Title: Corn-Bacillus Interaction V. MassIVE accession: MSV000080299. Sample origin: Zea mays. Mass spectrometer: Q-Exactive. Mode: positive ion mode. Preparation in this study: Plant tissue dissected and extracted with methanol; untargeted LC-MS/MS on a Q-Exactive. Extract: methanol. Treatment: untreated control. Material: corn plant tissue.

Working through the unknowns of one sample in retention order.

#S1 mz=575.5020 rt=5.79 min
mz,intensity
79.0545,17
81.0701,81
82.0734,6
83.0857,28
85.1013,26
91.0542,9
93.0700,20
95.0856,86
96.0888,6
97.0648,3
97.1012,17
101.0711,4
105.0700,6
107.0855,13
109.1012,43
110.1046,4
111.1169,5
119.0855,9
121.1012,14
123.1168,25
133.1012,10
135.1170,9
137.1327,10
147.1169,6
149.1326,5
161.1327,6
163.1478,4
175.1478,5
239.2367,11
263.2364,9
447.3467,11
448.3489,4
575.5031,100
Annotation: Tentative composition C37H67O4+. This spectrum alone may not be enough to confirm it. (p = 0.54).
Peaks: 79.0545 C6H7+; 81.0701 C6H9+; 83.0857 C6H11+; 85.1013 C6H13+; 91.0542 C7H7+; 93.0700 C7H9+; 95.0856 C7H11+; 97.0648 C6H9O+; 97.1012 C7H13+; 105.0700 C8H9+; 107.0855 C8H11+; 109.1012 C8H13+; 111.1169 C8H15+; 119.0855 C9H11+; 121.1012 C9H13+; 123.1168 C9H15+; 133.1012 C10H13+; 135.1170 C10H15+; 137.1327 C10H17+; 147.1169 C11H15+; 149.1326 C11H17+; 161.1327 C12H17+; 163.1478 C12H19+; 175.1478 C13H19+; 239.2367 C16H31O+; 263.2364 C18H31O+; 447.3467 C28H47O4+; 575.5031 C37H67O4+ precursor

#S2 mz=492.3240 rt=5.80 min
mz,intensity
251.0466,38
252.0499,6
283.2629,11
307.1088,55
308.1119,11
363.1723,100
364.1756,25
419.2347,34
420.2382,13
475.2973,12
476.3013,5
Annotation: [M+NH4]+ of C28H43O4P; best candidate, uncertain: bis(2,4-ditert-butylphenyl) hydrogen phosphate, CC(C)(C)c1ccc(OP(=O)(O)Oc2ccc(C(C)(C)C)cc2C(C)(C)C)c(C(C)(C)C)c1. (p = 0.63).
Peaks: 251.0466 C12H12O4P+; 307.1088 C16H20O4P+; 363.1723 C20H28O4P+; 419.2347 C24H36O4P+; 475.2973 C28H44O4P+
Ranked candidates for C28H43O4P [M+NH4]+: bis(2,4-ditert-butylphenyl) hydrogen phosphate, CC(C)(C)c1ccc(OP(=O)(O)Oc2ccc(C(C)(C)C)cc2C(C)(C)C)c(C(C)(C)C)c1 0.63; bis(2,6-ditert-butylphenyl) hydrogen phosphate, CC(C)(C)c1cccc(C(C)(C)C)c1OP(=O)(O)Oc1c(C(C)(C)C)cccc1C(C)(C)C 0.04; bis(3,5-ditert-butylphenyl) hydrogen phosphate, CC(C)(C)c1cc(OP(=O)(O)Oc2cc(C(C)(C)C)cc(C(C)(C)C)c2)cc(C(C)(C)C)c1 0.03; other 0.30

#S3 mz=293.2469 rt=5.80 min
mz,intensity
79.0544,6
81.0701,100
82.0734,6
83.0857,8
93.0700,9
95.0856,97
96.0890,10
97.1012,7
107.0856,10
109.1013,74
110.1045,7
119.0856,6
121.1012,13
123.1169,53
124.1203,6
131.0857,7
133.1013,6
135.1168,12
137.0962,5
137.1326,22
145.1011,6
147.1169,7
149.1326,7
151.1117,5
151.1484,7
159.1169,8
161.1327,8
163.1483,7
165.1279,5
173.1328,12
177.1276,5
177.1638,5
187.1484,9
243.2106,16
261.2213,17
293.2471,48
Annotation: A weak lead: FA 18:3 methyl ester, C19H32O2, [M+H]+. (p = 0.54).
Peaks: 79.0544 C6H7+; 81.0701 C6H9+; 83.0857 C6H11+; 93.0700 C7H9+; 95.0856 C7H11+; 97.1012 C7H13+; 107.0856 C8H11+; 109.1013 C8H13+; 119.0856 C9H11+; 121.1012 C9H13+; 123.1169 C9H15+; 131.0857 C10H11+; 133.1013 C10H13+; 135.1168 C10H15+; 137.0962 C9H13O+; 137.1326 C10H17+; 145.1011 C11H13+; 147.1169 C11H15+; 149.1326 C11H17+; 151.1117 C10H15O+; 151.1484 C11H19+; 159.1169 C12H15+; 161.1327 C12H17+; 163.1483 C12H19+; 165.1279 C11H17O+; 177.1276 C12H17O+; 177.1638 C13H21+; 243.2106 C18H27+; 261.2213 C18H29O+; 293.2471 C19H33O2+ precursor

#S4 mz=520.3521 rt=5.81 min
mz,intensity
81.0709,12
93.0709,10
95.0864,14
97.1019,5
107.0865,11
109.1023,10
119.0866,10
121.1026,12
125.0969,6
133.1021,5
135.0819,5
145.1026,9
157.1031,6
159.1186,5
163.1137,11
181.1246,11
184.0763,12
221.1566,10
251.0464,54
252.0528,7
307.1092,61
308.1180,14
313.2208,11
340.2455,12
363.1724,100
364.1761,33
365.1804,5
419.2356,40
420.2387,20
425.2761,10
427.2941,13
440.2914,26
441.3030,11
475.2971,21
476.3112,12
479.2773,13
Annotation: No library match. No formula scored well. By mass alone: 125.0969 C8H13O+, 119.0866 C9H11+, 109.1023 C8H13+, 107.0865 C8H11+, 97.1019 C7H13+, 95.0864 C7H11+, 93.0709 C7H9+, 81.0709 C6H9+.

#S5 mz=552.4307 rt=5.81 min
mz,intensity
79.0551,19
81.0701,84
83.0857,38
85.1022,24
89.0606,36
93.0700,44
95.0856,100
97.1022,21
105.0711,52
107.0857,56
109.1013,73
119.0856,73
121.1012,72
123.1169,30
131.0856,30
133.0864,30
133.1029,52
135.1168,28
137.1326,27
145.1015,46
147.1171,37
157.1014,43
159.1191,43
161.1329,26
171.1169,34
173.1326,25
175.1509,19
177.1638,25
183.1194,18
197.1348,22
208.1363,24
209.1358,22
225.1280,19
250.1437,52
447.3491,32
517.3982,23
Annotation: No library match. No formula scored well. By mass alone: 173.1326 C13H17+, 171.1169 C13H15+, 161.1329 C12H17+, 157.1014 C12H13+, 147.1171 C11H15+, 145.1015 C11H13+, 137.1326 C10H17+, 135.1168 C10H15+, 133.0864 C6H13O3+, 131.0856 C10H11+, 123.1169 C9H15+, 121.1012 C9H13+, 119.0856 C9H11+, 109.1013 C8H13+, 107.0857 C8H11+, 97.1022 C7H13+, 95.0856 C7H11+, 93.0700 C7H9+, 89.0606 C4H9O2+, 85.1022 C6H13+, 83.0857 C6H11+, 81.0701 C6H9+, 79.0551 C6H7+. Often a marker: 133.0864 (polyethylene glycol unit), 89.0606 (polyethylene glycol unit); isomers are possible.

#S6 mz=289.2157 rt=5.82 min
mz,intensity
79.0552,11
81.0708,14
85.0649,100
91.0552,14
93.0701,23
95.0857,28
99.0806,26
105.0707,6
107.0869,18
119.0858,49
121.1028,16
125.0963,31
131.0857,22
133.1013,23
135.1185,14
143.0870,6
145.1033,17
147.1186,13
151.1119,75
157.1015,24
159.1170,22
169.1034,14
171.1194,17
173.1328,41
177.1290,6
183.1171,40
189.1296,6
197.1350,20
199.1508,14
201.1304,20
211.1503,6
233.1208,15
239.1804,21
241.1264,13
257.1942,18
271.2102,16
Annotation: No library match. Ranked ion formulas (unconfirmed): C19H29O2+ (71% of fragment height). By mass alone: 173.1328 C13H17+, 159.1170 C12H15+, 157.1015 C12H13+, 133.1013 C10H13+, 131.0857 C10H11+, 119.0858 C9H11+, 105.0707 C8H9+, 95.0857 C7H11+, 93.0701 C7H9+, 91.0552 C7H7+, 81.0708 C6H9+, 79.0552 C6H7+.

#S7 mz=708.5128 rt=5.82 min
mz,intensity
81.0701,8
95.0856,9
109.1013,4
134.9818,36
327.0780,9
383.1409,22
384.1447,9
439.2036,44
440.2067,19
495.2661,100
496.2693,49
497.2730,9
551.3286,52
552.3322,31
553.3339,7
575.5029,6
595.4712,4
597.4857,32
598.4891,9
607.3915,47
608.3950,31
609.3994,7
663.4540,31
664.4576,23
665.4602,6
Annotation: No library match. No formula scored well. Neutral losses: C2H7N to 663.4540. By mass alone: 95.0856 C7H11+, 81.0701 C6H9+.

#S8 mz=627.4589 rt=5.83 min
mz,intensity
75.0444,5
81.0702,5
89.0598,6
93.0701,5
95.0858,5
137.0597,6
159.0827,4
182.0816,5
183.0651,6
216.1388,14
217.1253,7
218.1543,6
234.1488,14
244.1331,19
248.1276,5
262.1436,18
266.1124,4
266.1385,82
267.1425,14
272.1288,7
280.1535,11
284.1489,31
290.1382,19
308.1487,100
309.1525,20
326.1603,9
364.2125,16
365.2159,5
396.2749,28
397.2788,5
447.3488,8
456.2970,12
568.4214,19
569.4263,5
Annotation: Tentative composition C34H63N2O8+. (p = 0.56).
Peaks: 75.0444 C3H7O2+; 81.0702 C6H9+; 93.0701 C7H9+; 95.0858 C7H11+; 137.0597 C8H9O2+; 182.0816 C9H12NO3+; 183.0651 C9H11O4+; 216.1388 C14H18NO+; 218.1543 C14H20NO+; 234.1488 C14H20NO2+; 244.1331 C15H18NO2+; 248.1276 C14H18NO3+; 262.1436 C15H20NO3+; 266.1385 C14H20NO4+; 272.1288 C16H18NO3+; 280.1535 C15H22NO4+; 284.1489 C14H22NO5+; 290.1382 C16H20NO4+; 308.1487 C16H22NO5+; 326.1603 C16H24NO6+; 396.2749 C22H38NO5+; 447.3488 C28H47O4+; 456.2970 C24H42NO7+; 568.4214 C32H58NO7+

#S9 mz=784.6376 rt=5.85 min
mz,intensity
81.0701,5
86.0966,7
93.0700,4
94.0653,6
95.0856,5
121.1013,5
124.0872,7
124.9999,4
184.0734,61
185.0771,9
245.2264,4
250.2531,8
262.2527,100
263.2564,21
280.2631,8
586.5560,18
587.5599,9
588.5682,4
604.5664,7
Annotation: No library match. No formula scored well. By mass alone: 95.0856 C7H11+, 94.0653 C6H8N+, 86.0966 C5H12N+, 81.0701 C6H9+.

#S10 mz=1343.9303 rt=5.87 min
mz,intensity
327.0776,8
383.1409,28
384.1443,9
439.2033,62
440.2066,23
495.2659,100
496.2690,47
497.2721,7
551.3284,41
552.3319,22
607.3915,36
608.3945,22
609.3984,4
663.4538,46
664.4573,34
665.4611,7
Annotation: A weak lead: PA 33:1, C36H69O8P, [2M+Na]+. Another ion of the same compound would help confirm this. (p = 0.63)

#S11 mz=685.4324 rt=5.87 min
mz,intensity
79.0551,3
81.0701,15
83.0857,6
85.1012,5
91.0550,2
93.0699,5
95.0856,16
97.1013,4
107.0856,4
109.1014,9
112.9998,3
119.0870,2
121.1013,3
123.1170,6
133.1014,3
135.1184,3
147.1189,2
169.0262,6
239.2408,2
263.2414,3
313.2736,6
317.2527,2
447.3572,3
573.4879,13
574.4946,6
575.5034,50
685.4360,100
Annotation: Composition C42H63NaO4P+; not identified further. Another ion of the same compound would help confirm this.

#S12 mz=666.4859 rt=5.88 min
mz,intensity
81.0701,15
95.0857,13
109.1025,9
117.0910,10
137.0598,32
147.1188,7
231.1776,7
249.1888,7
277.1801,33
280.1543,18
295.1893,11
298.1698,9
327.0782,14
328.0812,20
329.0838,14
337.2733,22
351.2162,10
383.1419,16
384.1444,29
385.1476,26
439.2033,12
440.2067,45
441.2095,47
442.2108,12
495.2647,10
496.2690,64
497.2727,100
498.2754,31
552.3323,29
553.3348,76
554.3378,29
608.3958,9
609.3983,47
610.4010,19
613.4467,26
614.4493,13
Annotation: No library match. No formula scored well. By mass alone: 95.0857 C7H11+, 81.0701 C6H9+.

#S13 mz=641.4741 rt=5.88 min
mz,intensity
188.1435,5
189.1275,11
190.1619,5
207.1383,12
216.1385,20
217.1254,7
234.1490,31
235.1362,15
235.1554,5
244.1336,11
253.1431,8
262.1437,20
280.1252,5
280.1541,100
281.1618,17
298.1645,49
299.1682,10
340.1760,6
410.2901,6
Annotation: Tentative composition C35H65N2O8+. (p = 0.67).
Peaks: 188.1435 C13H18N+; 189.1275 C13H17O+; 207.1383 C13H19O2+; 216.1385 C14H18NO+; 234.1490 C14H20NO2+; 235.1362 C17H17N+•; 244.1336 C15H18NO2+; 253.1431 C14H21O4+; 262.1437 C15H20NO3+; 280.1541 C15H22NO4+; 281.1618 C15H23NO4+•; 298.1645 C15H24NO5+; 340.1760 C17H26NO6+; 410.2901 C23H40NO5+

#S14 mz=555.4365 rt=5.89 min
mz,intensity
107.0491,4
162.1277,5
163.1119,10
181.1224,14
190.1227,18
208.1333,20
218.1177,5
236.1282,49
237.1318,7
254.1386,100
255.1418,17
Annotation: Tentative composition C31H59N2O6+. (p = 0.57).
Peaks: 107.0491 C7H7O+; 162.1277 C11H16N+; 163.1119 C11H15O+; 181.1224 C11H17O2+; 190.1227 C12H16NO+; 208.1333 C12H18NO2+; 218.1177 C13H16NO2+; 236.1282 C13H18NO3+; 254.1386 C13H20NO4+

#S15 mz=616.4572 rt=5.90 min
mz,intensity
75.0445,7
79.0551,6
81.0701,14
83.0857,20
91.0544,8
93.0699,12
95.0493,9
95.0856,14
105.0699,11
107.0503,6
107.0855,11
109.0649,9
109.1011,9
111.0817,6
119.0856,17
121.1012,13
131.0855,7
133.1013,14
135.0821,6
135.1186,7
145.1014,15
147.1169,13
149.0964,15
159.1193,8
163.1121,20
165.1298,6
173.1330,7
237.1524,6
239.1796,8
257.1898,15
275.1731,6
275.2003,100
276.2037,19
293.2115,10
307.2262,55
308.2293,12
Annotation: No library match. Ranked ion formulas (unconfirmed): C37H62NO6+ (91% of fragment height). Assuming C37H62NO6+: peaks explained: 307.2262 C19H31O3+, 293.2115 C18H29O3+, 275.2003 C18H27O2+, 257.1898 C18H25O+, 239.1796 C18H23+, 173.1330 C13H17+, 163.1121 C11H15O+, 149.0964 C10H13O+, 147.1169 C11H15+, 145.1014 C11H13+, 133.1013 C10H13+, 131.0855 C10H11+, 121.1012 C9H13+, 119.0856 C9H11+, 109.1011 C8H13+, 109.0649 C7H9O+, 107.0855 C8H11+, 105.0699 C8H9+, 95.0856 C7H11+, 95.0493 C6H7O+, 93.0699 C7H9+, 91.0544 C7H7+, 83.0857 C6H11+, 81.0701 C6H9+, 79.0551 C6H7+, 75.0445 C3H7O2+.

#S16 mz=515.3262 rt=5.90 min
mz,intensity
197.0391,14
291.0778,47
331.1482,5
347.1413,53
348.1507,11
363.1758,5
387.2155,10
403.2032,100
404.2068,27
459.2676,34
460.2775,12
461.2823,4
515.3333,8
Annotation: Ion C31H48O4P+, likely [M+H]+ of C31H47O4P; structure open. (p = 0.88).
Peaks: 291.0778 C15H16O4P+; 347.1413 C19H24O4P+; 348.1507 C19H25O4P+•; 403.2032 C23H32O4P+; 459.2676 C27H40O4P+; 515.3333 C31H48O4P+ precursor
Ranked candidates for C31H47O4P [M+H]+: CC(=O)CP(=O)(Oc1ccc(C(C)(C)C)cc1C(C)(C)C)Oc1ccc(C(C)(C)C)cc1C(C)(C)C (in silico) 0.06; CC(C)(C)c1cc2c(c(C(C)(C)C)c1)OP(=O)(O)Oc1c(cc(C(C)(C)C)cc1C(C)(C)C)CCC2 0.06; other 0.88
